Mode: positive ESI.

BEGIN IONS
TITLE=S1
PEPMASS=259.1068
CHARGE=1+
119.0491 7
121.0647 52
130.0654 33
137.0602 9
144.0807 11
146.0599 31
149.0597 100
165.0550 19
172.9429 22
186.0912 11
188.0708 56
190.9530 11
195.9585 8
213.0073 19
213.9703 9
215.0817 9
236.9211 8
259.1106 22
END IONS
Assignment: Mass differences fit C5H7NO3 to 130.0654. Small ions: 144.0807 C10H10N+, 137.0602 C8H9O2+, 130.0654 C9H8N+, 121.0647 C8H9O+. Often a marker: 130.0654 (indole methylene); isomers are possible. Candidate ion formulas, none certain: C14H15N2O3+, score 0.17. It comes off at 3.1 min.

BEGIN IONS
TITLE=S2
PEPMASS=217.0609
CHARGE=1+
111.0442 3
120.0443 25 C7H6NO+ (loss of C4H3NO2)
130.0287 16
146.0598 13 C9H8NO+ (loss of C2HNO2)
155.0702 7
157.0262 21
165.0073 3
171.0553 100 C10H7N2O+ (loss of CH2O2)
172.0583 3
173.0692 2
173.0820 4
176.9719 3
194.9436 13
217.0604 22 C11H9N2O3+ (precursor)
END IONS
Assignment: Likely formula C11H8N2O3 ([M+H]+, ion C11H9N2O3+). It comes off at 2.9 min.

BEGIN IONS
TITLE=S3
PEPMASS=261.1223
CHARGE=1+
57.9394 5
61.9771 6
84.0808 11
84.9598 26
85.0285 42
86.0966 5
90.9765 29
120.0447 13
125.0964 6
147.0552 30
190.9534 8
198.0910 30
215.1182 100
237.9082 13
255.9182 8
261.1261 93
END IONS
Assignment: Mass differences fit CH2O2 to 215.1182. Candidate ion formulas, none certain: C14H17N2O3+, score 0.73. If right, neutral C14H16N2O3, [M+H]+. If C14H17N2O3+: fragment formulas: 215.1182 C13H15N2O+, 198.0910 C13H12NO+, 147.0552 C8H7N2O+, 125.0964 C8H13O+, 120.0447 C7H6NO+, 86.0966 C5H12N+, 85.0285 C4H5O2+, 84.0808 C5H10N+. It comes off at 2.9 min.
